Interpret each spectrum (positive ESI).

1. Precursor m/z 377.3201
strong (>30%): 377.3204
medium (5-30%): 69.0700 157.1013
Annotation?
The ion is C28H41+. This scan alone may not settle the call.

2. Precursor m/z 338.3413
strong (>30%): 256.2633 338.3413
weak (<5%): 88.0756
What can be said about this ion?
The ion is C22H44NO+. May be an in-source fragment.

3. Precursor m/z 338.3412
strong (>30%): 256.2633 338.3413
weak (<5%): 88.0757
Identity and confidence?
The ion is C22H44NO+. May be an in-source fragment.

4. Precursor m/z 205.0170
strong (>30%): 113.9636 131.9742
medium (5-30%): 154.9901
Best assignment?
Reads as inorganic or metal-containing ion.

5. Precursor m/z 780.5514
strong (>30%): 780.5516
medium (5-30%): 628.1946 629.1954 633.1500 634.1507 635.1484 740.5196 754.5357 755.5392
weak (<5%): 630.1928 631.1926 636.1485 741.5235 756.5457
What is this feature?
The ion is C42H80NNaO8P+. This scan alone may not settle the call.

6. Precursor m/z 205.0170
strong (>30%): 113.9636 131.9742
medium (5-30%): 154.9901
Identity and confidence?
Reads as inorganic or metal-containing ion.

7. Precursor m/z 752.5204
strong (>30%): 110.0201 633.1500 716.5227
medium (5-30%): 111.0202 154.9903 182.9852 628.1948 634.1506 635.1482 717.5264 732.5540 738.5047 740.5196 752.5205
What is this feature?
Formula: undetermined. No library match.

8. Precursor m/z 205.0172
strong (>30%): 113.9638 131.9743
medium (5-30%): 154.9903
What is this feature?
Reads as inorganic or metal-containing ion.

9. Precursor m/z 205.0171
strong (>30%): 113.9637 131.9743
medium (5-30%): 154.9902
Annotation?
Reads as inorganic or metal-containing ion.

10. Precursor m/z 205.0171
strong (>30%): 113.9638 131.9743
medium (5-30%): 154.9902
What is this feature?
Reads as inorganic or metal-containing ion.

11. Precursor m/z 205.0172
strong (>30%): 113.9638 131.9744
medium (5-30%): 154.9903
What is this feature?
Reads as inorganic or metal-containing ion.

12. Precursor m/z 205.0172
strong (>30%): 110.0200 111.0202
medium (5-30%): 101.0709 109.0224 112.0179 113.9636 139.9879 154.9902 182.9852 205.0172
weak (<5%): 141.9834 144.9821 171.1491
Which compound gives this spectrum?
Reads as inorganic or metal-containing ion. This scan alone may not settle the call.

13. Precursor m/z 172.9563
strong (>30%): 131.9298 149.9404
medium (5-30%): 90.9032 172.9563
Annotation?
Reads as inorganic or metal-containing ion.

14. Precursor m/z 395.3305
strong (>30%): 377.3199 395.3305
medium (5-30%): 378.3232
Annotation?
Losses from the precursor: H2O to 377.3199. Tentative composition C28H43O+.

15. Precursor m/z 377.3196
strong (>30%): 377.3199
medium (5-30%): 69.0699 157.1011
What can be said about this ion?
The ion is C28H41+. This scan alone may not settle the call.

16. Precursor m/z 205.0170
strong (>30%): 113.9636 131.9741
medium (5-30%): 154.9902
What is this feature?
Reads as inorganic or metal-containing ion.

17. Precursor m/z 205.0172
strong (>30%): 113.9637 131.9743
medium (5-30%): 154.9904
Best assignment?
Reads as inorganic or metal-containing ion.

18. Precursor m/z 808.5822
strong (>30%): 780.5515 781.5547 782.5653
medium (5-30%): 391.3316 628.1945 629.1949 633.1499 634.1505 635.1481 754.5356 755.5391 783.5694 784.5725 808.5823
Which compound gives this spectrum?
Losses from the precursor: C2H4 to 780.5515. Tentative composition C44H84NNaO8P+. Class: Glycerophospholipids. This scan alone may not settle the call.

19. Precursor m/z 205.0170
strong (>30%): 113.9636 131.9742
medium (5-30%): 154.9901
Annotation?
Reads as inorganic or metal-containing ion.

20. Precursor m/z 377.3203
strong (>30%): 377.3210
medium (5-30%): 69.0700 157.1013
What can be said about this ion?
The ion is C28H41+. This scan alone may not settle the call.

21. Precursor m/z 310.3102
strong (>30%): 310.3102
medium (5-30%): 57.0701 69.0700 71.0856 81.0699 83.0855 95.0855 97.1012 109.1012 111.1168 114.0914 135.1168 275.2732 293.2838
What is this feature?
Losses from the precursor: NH3 to 293.2838, H2O + NH3 to 275.2732. Ion C20H40NO+, likely [M+H]+ of C20H39NO; structure open.

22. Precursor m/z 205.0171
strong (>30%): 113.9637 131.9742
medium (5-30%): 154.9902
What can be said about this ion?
Reads as inorganic or metal-containing ion.

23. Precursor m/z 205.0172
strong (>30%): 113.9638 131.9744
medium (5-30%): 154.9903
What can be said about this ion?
Reads as inorganic or metal-containing ion.

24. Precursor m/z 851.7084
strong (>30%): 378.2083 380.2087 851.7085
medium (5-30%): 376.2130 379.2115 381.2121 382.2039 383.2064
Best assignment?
The ion is C53H96NaO6+. This scan alone may not settle the call.

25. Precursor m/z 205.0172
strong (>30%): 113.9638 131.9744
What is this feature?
Reads as inorganic or metal-containing ion.

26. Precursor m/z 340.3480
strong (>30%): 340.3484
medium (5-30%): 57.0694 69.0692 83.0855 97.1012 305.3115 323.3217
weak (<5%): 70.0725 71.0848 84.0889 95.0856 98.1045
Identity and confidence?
Losses from the precursor: NH3 to 323.3217, H2O + NH3 to 305.3115. Tentative composition C22H44NO+. The selected precursor is its M+2 isotope peak.

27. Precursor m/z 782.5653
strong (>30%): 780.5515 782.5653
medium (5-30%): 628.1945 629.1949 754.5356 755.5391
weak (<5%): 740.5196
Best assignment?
Losses from the precursor: C2H4 to 754.5356. Tentative composition C42H82NNaO8P+. This scan alone may not settle the call.

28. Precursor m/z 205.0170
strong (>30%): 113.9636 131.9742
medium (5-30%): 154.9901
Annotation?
Reads as inorganic or metal-containing ion.

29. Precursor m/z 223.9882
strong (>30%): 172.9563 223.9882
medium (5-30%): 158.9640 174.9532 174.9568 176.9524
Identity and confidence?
Reads as inorganic or metal-containing ion.
